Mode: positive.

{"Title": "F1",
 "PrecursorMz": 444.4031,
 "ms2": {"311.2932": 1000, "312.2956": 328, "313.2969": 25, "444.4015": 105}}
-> Best ion formula, uncertain: C26H54NO4+. Eluted at 556 s.
Candidates for C26H54NO4 [M]+, with the chance of each: CCCCCCCCCCCCCCCCCC(=O)OCC[N+](C)(C)CCOCCO (in silico), p=0.11; other, p=0.89
Peak formulas, by exact mass: 444.4015 = C26H54NO4+ precursor; 311.2932 = C20H39O2+ (loss of C6H15NO2)

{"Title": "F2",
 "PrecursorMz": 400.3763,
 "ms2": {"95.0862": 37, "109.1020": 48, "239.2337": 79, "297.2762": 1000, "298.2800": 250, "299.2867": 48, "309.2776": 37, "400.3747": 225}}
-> C24H50NO3+; most likely C24H50NO3 as [M]+. No structure assigned. This scan alone may not settle the call. Eluted at 515 s.
Peak formulas, by exact mass: 400.3747 = C24H50NO3+ precursor; 297.2762 = C19H37O2+ (loss of C5H13NO); 109.1020 = C8H13+

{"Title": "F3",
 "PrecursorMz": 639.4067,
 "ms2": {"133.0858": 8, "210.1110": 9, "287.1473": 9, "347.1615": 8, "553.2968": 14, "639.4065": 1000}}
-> Tentatively Nonoxynol-9, CCCCCCCCCc1ccc(OCCOCCOCCOCCOCCOCCOCCOCCOCCO)cc1 (C33H60O10, [M+Na]+). Eluted at 488 s.
Candidates for C33H60O10 [M+Na]+, with the chance of each: Nonoxynol-9, CCCCCCCCCc1ccc(OCCOCCOCCOCCOCCOCCOCCOCCOCCO)cc1, p=0.58; other, p=0.42
Peak formulas, by exact mass: 639.4065 = C33H60NaO10+ precursor; 553.2968 = C27H46NaO10+ (loss of C6H14); 133.0858 = C6H13O3+

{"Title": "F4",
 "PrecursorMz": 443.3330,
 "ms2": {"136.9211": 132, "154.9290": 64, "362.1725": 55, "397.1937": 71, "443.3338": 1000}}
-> Best ion formula, uncertain: C23H48NaO6+. Another ion of the same compound would help confirm this. Eluted at 534 s.

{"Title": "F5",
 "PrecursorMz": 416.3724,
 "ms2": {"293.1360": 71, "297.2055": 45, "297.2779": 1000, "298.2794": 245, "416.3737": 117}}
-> Best ion formula, uncertain: C24H50NO4+. Eluted at 502 s.
Candidates for C24H50NO4 [M]+, with the chance of each: CCCCCCCCCCCCCCCCC(=O)OCC[N+](C)(CCO)CCO (in silico), p=0.11; other, p=0.89
Peak formulas, by exact mass: 416.3737 = C24H50NO4+ precursor; 297.2779 = C19H37O2+ (loss of C5H13NO2)

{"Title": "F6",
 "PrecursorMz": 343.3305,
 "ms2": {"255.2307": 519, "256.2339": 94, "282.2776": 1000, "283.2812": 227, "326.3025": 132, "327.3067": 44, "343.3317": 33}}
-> C20H43N2O2+; most likely C20H42N2O2 as [M+H]+. No structure assigned. Eluted at 443 s.
Candidates for C20H42N2O2 [M+H]+, with the chance of each: N-[2-(2-hydroxyethylamino)ethyl]hexadecanamide, CCCCCCCCCCCCCCCC(=O)NCCNCCO, p=0.30; CCCCCCCCCCCCCCCC(=O)N(CCN)CCO (in silico), p=0.09; other, p=0.61
Peak formulas, by exact mass: 343.3317 = C20H43N2O2+ precursor; 326.3025 = C20H40NO2+ (loss of NH3); 282.2776 = C18H36NO+ (loss of C2H7NO); 255.2307 = C16H31O2+ (loss of C4H12N2)

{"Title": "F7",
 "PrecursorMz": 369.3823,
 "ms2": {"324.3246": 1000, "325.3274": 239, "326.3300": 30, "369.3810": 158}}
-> [M+H]+ of C23H48N2O; probably Stearamidopropyl dimethylamine, CCCCCCCCCCCCCCCCCC(=O)NCCCN(C)C or a near isomer. Class: Fatty Acyls. Eluted at 505 s.
Candidates for C23H48N2O [M+H]+, with the chance of each: Stearamidopropyl dimethylamine, CCCCCCCCCCCCCCCCCC(=O)NCCCN(C)C, p=0.80; other, p=0.20
Peak formulas, by exact mass: 369.3810 = C23H49N2O+ precursor; 324.3246 = C21H42NO+ (loss of C2H7N)

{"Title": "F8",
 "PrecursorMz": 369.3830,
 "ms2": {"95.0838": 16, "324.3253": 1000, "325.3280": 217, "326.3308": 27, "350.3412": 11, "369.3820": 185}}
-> [M+H]+ of C23H48N2O; probably Stearamidopropyl dimethylamine, CCCCCCCCCCCCCCCCCC(=O)NCCCN(C)C or a near isomer. Class: Fatty Acyls. Eluted at 506 s.
Candidates for C23H48N2O [M+H]+, with the chance of each: Stearamidopropyl dimethylamine, CCCCCCCCCCCCCCCCCC(=O)NCCCN(C)C, p=0.80; other, p=0.20
Peak formulas, by exact mass: 369.3820 = C23H49N2O+ precursor; 324.3253 = C21H42NO+ (loss of C2H7N)

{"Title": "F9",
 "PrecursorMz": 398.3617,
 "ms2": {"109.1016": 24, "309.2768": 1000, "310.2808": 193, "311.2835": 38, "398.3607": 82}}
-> Tentatively CCCCCCCCC=CCCCCCCCC(=O)OCC[N+](C)(C)CCO or a related isomer (C24H48NO3, [M]+). Class: Fatty Acyls. Eluted at 500 s.
Candidates for C24H48NO3 [M]+, with the chance of each: CCCCCCCCC=CCCCCCCCC(=O)OCC[N+](C)(C)CCO, p=0.58; other, p=0.42
Peak formulas, by exact mass: 398.3607 = C24H48NO3+ precursor; 309.2768 = C20H37O2+ (loss of C4H11NO)

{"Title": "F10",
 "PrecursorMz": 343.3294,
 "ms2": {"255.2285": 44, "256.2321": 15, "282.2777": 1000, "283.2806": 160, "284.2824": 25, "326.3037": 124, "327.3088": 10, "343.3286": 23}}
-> C20H43N2O2+; most likely C20H42N2O2 as [M+H]+. No structure assigned. Eluted at 440 s.
Candidates for C20H42N2O2 [M+H]+, with the chance of each: N-[2-(2-hydroxyethylamino)ethyl]hexadecanamide, CCCCCCCCCCCCCCCC(=O)NCCNCCO, p=0.30; CCCCCCCCCCCCCCCC(=O)N(CCN)CCO (in silico), p=0.09; other, p=0.61
Peak formulas, by exact mass: 343.3286 = C20H43N2O2+ precursor; 326.3037 = C20H40NO2+ (loss of NH3); 282.2777 = C18H36NO+ (loss of C2H7NO)

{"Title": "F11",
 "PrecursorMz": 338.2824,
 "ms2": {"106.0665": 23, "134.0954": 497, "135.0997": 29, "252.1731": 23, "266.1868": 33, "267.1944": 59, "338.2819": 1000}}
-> [M+H]+ of C24H35N, probably CC(C)(C)CC(C)(C)c1ccc(Nc2ccc(C(C)(C)C)cc2)cc1. Class: Benzene and substituted derivatives. Eluted at 654 s.
Candidates for C24H35N [M+H]+, with the chance of each: CC(C)(C)CC(C)(C)c1ccc(Nc2ccc(C(C)(C)C)cc2)cc1, p=0.75; other, p=0.25
Peak formulas, by exact mass: 338.2819 = C24H36N+ precursor; 252.1731 = C18H22N+ (loss of C6H14); 134.0954 = C9H12N+; 106.0665 = C7H8N+

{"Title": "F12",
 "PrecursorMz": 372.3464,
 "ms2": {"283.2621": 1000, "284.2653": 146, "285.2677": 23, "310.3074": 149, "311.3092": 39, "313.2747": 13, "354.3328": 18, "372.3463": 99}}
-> C22H46NO3+; most likely C22H45NO3 as [M+H]+. No structure assigned. Eluted at 490 s.
Candidates for C22H46NO3 [M]+, with the chance of each: 2-hexadecanoyloxyethyl-(2-hydroxyethyl)-dimethylazanium, CCCCCCCCCCCCCCCC(=O)OCC[N+](C)(C)CCO, p=0.11; other, p=0.89
Peak formulas, by exact mass: 372.3463 = C22H46NO3+ precursor; 310.3074 = C20H40NO+ (loss of C2H6O2); 283.2621 = C18H35O2+ (loss of C4H11NO)

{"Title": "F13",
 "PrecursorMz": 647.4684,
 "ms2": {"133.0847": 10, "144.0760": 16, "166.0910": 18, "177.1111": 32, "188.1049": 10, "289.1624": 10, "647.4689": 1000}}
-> Best ion formula, uncertain: C33H68NaO10+. This scan alone may not settle the call. Eluted at 587 s.
Candidates for C33H68O10 [M+Na]+, with the chance of each: CCCCCCCCCCCCCCCOCCOCCOCCOCCOCCOCCOCCOCCOCCO, p=0.15; CCCCCCCCCCCCOCC(C)OCC(C)OCC(C)OCCOCCOCCOCCOCCOCCO, p=0.06; CCCCCCCCCCCCCOCCOCCOCCOCCOCCOCCOCCOCCOCCOCC, p=0.05; other, p=0.74
Peak formulas, by exact mass: 647.4689 = C33H68NaO10+ precursor; 133.0847 = C6H13O3+

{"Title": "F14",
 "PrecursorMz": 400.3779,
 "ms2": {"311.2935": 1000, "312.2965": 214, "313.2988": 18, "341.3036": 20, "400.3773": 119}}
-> Tentatively 2-hydroxyethyl-dimethyl-(2-octadecanoyloxyethyl)azanium, CCCCCCCCCCCCCCCCCC(=O)OCC[N+](C)(C)CCO or a related isomer (C24H50NO3, [M]+). Eluted at 536 s.
Candidates for C24H50NO3 [M]+, with the chance of each: 2-hydroxyethyl-dimethyl-(2-octadecanoyloxyethyl)azanium, CCCCCCCCCCCCCCCCCC(=O)OCC[N+](C)(C)CCO, p=0.59; other, p=0.41
Peak formulas, by exact mass: 400.3773 = C24H50NO3+ precursor; 311.2935 = C20H39O2+ (loss of C4H11NO)

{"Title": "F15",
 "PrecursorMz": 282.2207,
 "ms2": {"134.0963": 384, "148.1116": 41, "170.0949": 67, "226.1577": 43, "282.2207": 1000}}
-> [M+H]+ of C20H27N, probably DBDPA, CC(C)(C)c1ccc(Nc2ccc(C(C)(C)C)cc2)cc1. Class: Benzene and substituted derivatives. Eluted at 585 s.
Candidates for C20H27N [M+H]+, with the chance of each: DBDPA, CC(C)(C)c1ccc(Nc2ccc(C(C)(C)C)cc2)cc1, p=0.80; N-phenyl-4-(2,4,4-trimethylpentan-2-yl)aniline, CC(C)(C)CC(C)(C)c1ccc(Nc2ccccc2)cc1, p=0.07; 4-butyl-N-(4-tert-butylphenyl)aniline, CCCCc1ccc(Nc2ccc(C(C)(C)C)cc2)cc1, p=0.06; other, p=0.07
Peak formulas, by exact mass: 282.2207 = C20H28N+ precursor; 226.1577 = C16H20N+ (piece *c1ccc(Nc2ccc(C(C)(C)C)cc2)cc1); 170.0949 = C12H12N+ (loss of C8H16); 148.1116 = C10H14N+ (piece *Nc1ccc(C(C)(C)C)cc1); 134.0963 = C9H12N+ (loss of C11H16)

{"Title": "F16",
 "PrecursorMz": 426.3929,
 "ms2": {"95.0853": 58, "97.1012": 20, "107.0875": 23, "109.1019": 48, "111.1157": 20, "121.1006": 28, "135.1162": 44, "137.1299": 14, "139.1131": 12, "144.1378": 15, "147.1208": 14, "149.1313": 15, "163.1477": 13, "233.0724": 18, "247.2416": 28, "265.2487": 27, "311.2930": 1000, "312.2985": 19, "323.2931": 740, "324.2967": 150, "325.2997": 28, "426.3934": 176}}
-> Best ion formula, uncertain: C26H52NO3+. Eluted at 524 s.
Candidates for C26H52NO3 [M]+, with the chance of each: CCCCCCCCC=CCCCCCCCC(=O)OCCC[N+](C)(C)CCCO (in silico), p=0.08; CCCCCCCCC=CCCCCCCCC(=O)OCCC[N+](C)(C)CC(C)O (in silico), p=0.03; other, p=0.89
Peak formulas, by exact mass: 426.3934 = C26H52NO3+ precursor; 323.2931 = C21H39O2+ (loss of C5H13NO); 311.2930 = C20H39O2+ (loss of C6H13NO); 135.1162 = C10H15+; 109.1019 = C8H13+; 95.0853 = C7H11+

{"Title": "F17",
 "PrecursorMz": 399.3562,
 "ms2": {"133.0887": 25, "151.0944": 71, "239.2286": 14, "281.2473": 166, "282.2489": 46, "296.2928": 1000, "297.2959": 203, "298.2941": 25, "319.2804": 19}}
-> [M+H]+ of C23H46N2O3; probably pendecamaine, CCCCCCCCCCCCCCCC(=O)NCCC[N+](C)(C)CC(=O)[O-] or a near isomer. Class: Carboxylic acids and derivatives. Eluted at 454 s.
Candidates for C23H46N2O3 [M+H]+, with the chance of each: pendecamaine, CCCCCCCCCCCCCCCC(=O)NCCC[N+](C)(C)CC(=O)[O-], p=0.79; other, p=0.21
Peak formulas, by exact mass: 296.2928 = C19H38NO+ (loss of C4H9NO2); 281.2473 = C18H33O2+ (loss of C5H14N2O)

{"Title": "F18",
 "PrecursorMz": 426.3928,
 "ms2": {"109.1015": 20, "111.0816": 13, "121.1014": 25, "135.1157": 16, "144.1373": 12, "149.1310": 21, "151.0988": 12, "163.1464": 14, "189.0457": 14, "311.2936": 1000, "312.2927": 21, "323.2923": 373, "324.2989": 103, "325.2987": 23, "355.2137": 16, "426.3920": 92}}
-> Best ion formula, uncertain: C26H52NO3+. Eluted at 522 s.
Candidates for C26H52NO3 [M]+, with the chance of each: CCCCCCCCC=CCCCCCCCC(=O)OCCC[N+](C)(C)CCCO (in silico), p=0.08; CCCCCCCCC=CCCCCCCCC(=O)OCCC[N+](C)(C)CC(C)O (in silico), p=0.03; other, p=0.89
Peak formulas, by exact mass: 426.3920 = C26H52NO3+ precursor; 323.2923 = C21H39O2+ (loss of C5H13NO); 311.2936 = C20H39O2+ (loss of C6H13NO)

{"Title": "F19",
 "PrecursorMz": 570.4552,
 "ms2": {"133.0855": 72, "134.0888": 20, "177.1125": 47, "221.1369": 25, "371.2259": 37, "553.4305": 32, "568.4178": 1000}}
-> C29H64NO9+; most likely C29H60O9 as [M+NH4]+. No structure assigned. Some main peaks are unassigned, so the spectrum may be mixed. Eluted at 532 s.

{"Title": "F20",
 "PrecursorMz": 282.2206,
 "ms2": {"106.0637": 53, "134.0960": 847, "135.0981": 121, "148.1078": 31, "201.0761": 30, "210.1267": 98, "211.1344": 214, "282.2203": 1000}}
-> Tentatively N-phenyl-4-(2,4,4-trimethylpentan-2-yl)aniline, CC(C)(C)CC(C)(C)c1ccc(Nc2ccccc2)cc1 (C20H27N, [M+H]+). Class: Benzene and substituted derivatives. Eluted at 590 s.
Candidates for C20H27N [M+H]+, with the chance of each: N-phenyl-4-(2,4,4-trimethylpentan-2-yl)aniline, CC(C)(C)CC(C)(C)c1ccc(Nc2ccccc2)cc1, p=0.58; DBDPA, CC(C)(C)c1ccc(Nc2ccc(C(C)(C)C)cc2)cc1, p=0.10; 4-(2-methylheptan-2-yl)-N-phenylaniline, CCCCCC(C)(C)c1ccc(Nc2ccccc2)cc1, p=0.06; other, p=0.26
Peak formulas, by exact mass: 282.2203 = C20H28N+ precursor; 210.1267 = C15H16N+ (loss of C5H12); 134.0960 = C9H12N+ (loss of C11H16); 106.0637 = C7H8N+ (loss of C13H20)

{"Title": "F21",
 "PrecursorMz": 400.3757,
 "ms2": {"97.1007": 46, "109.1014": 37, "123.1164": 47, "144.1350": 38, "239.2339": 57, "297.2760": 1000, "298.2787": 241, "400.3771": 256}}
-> C24H50NO3+; most likely C24H50NO3 as [M]+. No structure assigned. This scan alone may not settle the call. Eluted at 516 s.
Candidates for C24H50NO3 [M]+, with the chance of each: 2-hydroxyethyl-dimethyl-(2-octadecanoyloxyethyl)azanium, CCCCCCCCCCCCCCCCCC(=O)OCC[N+](C)(C)CCO, p=0.46; other, p=0.54
Peak formulas, by exact mass: 400.3771 = C24H50NO3+ precursor; 297.2760 = C19H37O2+ (loss of C5H13NO); 239.2339 = C16H31O+ (loss of C8H19NO2); 123.1164 = C9H15+; 97.1007 = C7H13+

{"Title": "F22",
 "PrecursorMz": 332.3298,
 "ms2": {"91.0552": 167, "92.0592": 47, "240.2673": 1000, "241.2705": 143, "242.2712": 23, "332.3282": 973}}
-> Tentatively dodecyl-[(4-ethylphenyl)methyl]-dimethylazanium, CCCCCCCCCCCC[N+](C)(C)Cc1ccc(CC)cc1 or a related isomer (C23H42N, [M]+). This scan alone may not settle the call. Eluted at 494 s.
Candidates for C23H42N [M]+, with the chance of each: dodecyl-[(4-ethylphenyl)methyl]-dimethylazanium, CCCCCCCCCCCC[N+](C)(C)Cc1ccc(CC)cc1, p=0.54; other, p=0.46
Peak formulas, by exact mass: 332.3282 = C23H42N+ precursor; 240.2673 = C16H34N+ (loss of C7H8); 91.0552 = C7H7+

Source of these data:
Study organism: Homo sapiens
Instrument: maXis
Health: asthma
Material: child mattress dust
Project: Mattress Dust
Repository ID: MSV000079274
